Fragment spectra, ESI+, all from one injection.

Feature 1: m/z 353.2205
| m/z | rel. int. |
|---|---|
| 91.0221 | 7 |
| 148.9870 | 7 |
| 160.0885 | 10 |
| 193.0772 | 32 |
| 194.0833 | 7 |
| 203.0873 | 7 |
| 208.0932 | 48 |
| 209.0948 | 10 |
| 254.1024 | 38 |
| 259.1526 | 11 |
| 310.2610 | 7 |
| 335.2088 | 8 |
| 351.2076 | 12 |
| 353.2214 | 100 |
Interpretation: Neutral losses: H2O to 335.2088. No confident formula. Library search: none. Eluted at 245 s.

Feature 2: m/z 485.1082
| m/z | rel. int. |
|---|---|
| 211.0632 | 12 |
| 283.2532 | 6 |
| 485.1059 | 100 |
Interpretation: Likely siloxane background ion. This scan alone may not settle the call. Estimated probability 0.93. Eluted at 348 s.

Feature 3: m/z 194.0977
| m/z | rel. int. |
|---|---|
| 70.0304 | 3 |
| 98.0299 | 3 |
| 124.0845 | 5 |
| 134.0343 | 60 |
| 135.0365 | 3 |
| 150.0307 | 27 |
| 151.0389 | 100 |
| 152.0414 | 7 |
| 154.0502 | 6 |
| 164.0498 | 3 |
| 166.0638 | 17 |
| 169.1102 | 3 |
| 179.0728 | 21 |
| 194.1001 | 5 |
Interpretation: No confident formula. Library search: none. Eluted at 264 s.

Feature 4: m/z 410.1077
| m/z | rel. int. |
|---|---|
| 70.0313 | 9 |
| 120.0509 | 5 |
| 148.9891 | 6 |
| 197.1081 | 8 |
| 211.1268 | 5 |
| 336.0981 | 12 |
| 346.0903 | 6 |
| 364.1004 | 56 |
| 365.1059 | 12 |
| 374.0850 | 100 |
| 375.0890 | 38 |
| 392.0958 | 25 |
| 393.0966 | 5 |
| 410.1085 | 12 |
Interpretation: Neutral losses: H2O to 392.0958, 2 H2O to 374.0850, CH2O2 to 364.1004. No confident formula. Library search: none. Eluted at 262 s.

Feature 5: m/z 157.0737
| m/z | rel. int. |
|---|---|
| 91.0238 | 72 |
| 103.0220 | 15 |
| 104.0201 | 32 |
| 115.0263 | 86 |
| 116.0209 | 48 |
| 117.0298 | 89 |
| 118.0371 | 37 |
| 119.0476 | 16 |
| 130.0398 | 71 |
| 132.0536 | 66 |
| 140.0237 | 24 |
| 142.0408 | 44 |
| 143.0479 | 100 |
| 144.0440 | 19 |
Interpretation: Neutral losses: C3H6 to 115.0263. No confident formula. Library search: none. Eluted at 143 s.

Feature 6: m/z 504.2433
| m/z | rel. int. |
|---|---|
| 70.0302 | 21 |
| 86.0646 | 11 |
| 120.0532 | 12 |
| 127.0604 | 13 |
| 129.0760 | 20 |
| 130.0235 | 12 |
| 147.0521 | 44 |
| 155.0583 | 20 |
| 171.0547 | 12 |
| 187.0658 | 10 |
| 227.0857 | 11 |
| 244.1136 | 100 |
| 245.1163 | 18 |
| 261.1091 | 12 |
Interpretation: No confident formula. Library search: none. Eluted at 153 s.

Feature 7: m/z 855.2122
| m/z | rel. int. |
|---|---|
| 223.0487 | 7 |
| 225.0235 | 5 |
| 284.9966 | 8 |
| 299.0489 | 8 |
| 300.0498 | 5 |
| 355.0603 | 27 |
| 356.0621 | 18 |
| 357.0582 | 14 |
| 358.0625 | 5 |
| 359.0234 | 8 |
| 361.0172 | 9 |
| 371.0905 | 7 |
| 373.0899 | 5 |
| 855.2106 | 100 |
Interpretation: Ion formula probably C42H40NaO18+. This scan alone may not settle the call. Estimated probability 0.78. Eluted at 458 s.
Peak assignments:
  225.0235 C6H9O9+
  357.0582 C16H14NaO8+
  359.0234 C13H11O12+
  361.0172 C14H10NaO10+
  371.0905 C23H15O5+
  373.0899 C17H18NaO8+
  855.2106 C42H40NaO18+ precursor

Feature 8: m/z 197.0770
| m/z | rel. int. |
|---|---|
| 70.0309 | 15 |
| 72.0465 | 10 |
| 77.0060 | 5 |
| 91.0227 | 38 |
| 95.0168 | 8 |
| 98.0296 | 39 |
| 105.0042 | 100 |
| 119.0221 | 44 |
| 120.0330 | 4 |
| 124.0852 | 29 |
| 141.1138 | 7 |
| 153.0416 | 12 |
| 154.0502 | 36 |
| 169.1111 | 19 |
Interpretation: No confident formula. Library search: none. Eluted at 284 s.

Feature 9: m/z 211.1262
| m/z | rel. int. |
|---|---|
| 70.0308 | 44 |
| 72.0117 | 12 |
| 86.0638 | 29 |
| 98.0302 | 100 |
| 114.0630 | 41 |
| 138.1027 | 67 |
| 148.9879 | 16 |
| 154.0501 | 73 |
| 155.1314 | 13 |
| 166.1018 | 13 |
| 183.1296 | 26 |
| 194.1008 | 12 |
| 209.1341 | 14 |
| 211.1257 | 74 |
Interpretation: No confident formula. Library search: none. Eluted at 286 s.

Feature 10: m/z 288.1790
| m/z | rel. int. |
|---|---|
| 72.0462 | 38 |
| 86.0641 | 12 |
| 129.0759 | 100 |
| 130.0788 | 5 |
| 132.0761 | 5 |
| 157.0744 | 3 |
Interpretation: Probably not a sample metabolite as such: magnesium adduct ion, MgC13H28O5+. Estimated probability 0.64. Eluted at 142 s.

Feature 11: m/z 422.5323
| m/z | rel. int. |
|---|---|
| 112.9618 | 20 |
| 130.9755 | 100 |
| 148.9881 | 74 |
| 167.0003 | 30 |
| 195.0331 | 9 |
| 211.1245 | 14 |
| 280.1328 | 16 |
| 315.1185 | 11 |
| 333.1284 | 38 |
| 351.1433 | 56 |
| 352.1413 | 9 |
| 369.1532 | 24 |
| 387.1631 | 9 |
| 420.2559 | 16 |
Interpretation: Likely inorganic or metal-containing ion. This scan alone may not settle the call. Estimated probability 0.78. Eluted at 255 s.

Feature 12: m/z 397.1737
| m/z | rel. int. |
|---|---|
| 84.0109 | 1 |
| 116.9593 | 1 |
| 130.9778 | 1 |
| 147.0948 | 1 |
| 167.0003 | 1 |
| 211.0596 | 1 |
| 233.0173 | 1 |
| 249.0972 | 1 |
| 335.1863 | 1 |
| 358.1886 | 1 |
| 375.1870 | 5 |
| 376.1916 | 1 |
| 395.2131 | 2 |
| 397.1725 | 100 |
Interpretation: Ion formula probably C20H26N2NaO5+. This scan alone may not settle the call. Eluted at 277 s.

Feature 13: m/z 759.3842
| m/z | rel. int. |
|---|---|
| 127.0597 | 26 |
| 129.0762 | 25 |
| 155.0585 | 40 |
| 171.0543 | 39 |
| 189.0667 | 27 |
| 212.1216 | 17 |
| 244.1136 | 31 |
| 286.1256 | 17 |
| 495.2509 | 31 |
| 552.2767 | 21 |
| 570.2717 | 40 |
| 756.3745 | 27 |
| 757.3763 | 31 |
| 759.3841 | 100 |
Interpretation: No confident formula. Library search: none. Eluted at 146 s.

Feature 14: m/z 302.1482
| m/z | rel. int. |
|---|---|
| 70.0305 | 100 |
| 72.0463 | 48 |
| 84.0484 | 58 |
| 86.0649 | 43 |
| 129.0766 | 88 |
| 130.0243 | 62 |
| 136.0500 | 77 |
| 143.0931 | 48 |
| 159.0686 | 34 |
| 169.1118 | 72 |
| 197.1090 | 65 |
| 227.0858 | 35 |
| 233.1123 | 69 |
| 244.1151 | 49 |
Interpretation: Small ions: 143.0931 C5H11N4O+, 136.0500 C6H6N3O+. No confident formula. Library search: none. Eluted at 149 s.

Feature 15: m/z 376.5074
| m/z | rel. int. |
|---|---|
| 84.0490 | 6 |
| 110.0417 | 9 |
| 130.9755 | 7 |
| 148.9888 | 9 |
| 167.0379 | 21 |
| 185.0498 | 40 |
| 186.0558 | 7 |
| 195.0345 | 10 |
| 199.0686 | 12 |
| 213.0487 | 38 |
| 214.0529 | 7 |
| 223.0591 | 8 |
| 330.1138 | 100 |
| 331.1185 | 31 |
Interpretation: Likely inorganic or metal-containing ion. This scan alone may not settle the call. Estimated probability 0.78. Eluted at 244 s.

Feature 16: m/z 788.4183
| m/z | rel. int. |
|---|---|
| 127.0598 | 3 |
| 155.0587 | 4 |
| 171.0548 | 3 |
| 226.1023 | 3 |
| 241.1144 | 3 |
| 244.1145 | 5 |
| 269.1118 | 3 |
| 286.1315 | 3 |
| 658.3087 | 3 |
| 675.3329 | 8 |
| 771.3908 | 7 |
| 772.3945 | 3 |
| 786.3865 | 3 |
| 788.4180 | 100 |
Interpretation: Neutral losses: NH3 to 771.3908. No confident formula. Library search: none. Eluted at 159 s.

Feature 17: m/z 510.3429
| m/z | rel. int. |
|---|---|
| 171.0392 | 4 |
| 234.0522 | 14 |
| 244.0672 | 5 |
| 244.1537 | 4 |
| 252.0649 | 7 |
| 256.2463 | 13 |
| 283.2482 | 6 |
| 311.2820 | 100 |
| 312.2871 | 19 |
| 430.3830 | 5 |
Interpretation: Candidate ion formulas, none certain: C28H48NO7+ 0.27. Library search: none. Eluted at 346 s.

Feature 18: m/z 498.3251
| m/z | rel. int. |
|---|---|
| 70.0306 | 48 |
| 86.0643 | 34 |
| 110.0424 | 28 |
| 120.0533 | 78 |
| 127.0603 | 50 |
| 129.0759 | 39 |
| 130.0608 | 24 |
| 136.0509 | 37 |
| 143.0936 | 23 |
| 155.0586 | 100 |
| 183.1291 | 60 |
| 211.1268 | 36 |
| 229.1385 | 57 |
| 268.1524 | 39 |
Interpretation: No confident formula. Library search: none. Eluted at 186 s.

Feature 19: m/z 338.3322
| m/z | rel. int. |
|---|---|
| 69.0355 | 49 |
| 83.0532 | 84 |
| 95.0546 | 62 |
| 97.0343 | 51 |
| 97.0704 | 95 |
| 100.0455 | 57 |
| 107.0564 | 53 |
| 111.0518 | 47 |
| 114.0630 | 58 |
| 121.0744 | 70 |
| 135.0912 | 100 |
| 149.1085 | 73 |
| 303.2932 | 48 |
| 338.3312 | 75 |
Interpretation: Small ions: 135.0912 C8H11N2+. No confident formula. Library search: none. Eluted at 408 s.

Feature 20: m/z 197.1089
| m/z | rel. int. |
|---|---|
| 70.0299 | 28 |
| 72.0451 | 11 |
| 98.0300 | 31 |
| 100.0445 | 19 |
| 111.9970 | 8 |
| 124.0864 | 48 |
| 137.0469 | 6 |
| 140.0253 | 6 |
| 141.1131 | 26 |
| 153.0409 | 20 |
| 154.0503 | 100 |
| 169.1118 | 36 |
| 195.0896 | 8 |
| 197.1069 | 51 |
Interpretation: No confident formula. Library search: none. Eluted at 241 s.

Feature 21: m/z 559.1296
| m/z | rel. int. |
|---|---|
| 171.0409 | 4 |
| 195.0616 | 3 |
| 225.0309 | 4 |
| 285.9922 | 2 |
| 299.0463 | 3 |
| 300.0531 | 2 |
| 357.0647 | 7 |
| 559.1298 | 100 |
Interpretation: Ion formula probably C26H25ClN6NaO3S+. This scan alone may not settle the call. Estimated probability 0.69. Eluted at 375 s.
Peak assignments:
  285.9922 C10H6ClN5NaS+
  559.1298 C26H25ClN6NaO3S+ precursor
Candidates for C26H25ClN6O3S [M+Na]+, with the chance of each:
  N#CCCN(C1CCCC1)S(=O)(=O)c1ccc(Nc2ncc3c(n2)-c2ccc(Cl)cc2NC(=O)C3)cc1 8%
  [C-]#[N+]CCN(C1CCCC1)S(=O)(=O)c1ccc(Nc2ncc3c(n2)-c2ccc(Cl)cc2NC(=O)C3)cc1 3%
  something else 89%

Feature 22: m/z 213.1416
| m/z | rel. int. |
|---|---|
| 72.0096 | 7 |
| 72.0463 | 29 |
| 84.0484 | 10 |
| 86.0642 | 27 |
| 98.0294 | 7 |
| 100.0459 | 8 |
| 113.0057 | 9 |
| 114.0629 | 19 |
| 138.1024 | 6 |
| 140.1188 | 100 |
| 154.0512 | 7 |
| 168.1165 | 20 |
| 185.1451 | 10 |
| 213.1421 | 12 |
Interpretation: Neutral losses: CO to 185.1451. No confident formula. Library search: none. Eluted at 182 s.

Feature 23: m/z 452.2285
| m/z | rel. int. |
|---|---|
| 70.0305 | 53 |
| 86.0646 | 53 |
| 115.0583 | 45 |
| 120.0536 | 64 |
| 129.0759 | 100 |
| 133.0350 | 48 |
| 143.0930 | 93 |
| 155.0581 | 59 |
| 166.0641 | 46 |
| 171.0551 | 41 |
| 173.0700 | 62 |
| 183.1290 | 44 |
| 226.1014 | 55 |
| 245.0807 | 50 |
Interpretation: Small ions: 143.0930 C5H11N4O+. No confident formula. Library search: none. Eluted at 151 s.

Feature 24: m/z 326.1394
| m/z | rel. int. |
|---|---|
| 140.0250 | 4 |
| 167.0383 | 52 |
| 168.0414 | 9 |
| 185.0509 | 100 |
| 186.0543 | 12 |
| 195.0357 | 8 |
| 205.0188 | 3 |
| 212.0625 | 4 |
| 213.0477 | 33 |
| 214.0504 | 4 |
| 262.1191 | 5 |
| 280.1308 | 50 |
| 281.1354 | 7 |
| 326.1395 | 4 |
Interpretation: Ion formula probably C19H20NO4+. Some main peaks are unassigned, so the spectrum may be mixed. Eluted at 278 s.

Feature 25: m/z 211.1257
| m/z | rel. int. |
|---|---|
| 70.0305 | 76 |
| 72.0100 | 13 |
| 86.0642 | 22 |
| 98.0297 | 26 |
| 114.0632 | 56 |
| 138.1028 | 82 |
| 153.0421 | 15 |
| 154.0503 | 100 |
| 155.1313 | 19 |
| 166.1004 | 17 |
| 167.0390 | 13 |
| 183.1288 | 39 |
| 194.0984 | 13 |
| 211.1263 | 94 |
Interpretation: Neutral losses: NH3 to 194.0984. No confident formula. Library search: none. Eluted at 162 s.

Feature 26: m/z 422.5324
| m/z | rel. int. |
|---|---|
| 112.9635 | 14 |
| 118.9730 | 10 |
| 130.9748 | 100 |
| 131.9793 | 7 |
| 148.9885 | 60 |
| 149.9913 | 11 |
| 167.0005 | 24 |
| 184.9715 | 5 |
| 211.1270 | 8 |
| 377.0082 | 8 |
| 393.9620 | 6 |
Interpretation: Likely inorganic or metal-containing ion. Estimated probability 0.80. Eluted at 299 s.

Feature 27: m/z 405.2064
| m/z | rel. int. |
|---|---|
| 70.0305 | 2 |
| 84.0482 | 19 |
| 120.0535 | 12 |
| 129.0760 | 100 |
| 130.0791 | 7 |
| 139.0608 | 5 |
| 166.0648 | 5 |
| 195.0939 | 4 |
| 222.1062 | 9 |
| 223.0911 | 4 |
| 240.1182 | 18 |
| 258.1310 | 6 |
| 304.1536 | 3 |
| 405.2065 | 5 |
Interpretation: Probably not a sample metabolite as such: magnesium adduct ion, MgC14H34N2O8Na+. Estimated probability 0.58. Eluted at 137 s.

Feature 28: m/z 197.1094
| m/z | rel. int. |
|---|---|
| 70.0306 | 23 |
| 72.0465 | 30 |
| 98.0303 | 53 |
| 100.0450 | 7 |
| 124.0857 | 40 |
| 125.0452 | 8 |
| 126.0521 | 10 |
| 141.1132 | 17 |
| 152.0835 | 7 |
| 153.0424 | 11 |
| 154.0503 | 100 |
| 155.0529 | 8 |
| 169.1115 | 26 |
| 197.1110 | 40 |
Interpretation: No confident formula. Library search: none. Eluted at 322 s.

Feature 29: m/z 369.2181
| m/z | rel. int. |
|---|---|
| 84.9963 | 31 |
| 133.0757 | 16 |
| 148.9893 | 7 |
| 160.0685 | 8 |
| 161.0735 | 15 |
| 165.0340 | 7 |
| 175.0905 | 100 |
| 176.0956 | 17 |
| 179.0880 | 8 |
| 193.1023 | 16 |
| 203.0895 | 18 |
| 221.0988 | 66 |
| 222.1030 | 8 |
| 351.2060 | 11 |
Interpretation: Neutral losses: H2O to 351.2060. Small ions: 133.0757 C8H9N2+. No confident formula. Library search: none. Eluted at 258 s.

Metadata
Source given for the study: Skin microbe isolates
Acquired on: impact HD
Setting: human skin isolate
Medium: TSB
Material: culture extract of skin isolate
Extract: SPE HLB, 100% MeOH elution
Project: Human Skin Microbiome Isolates
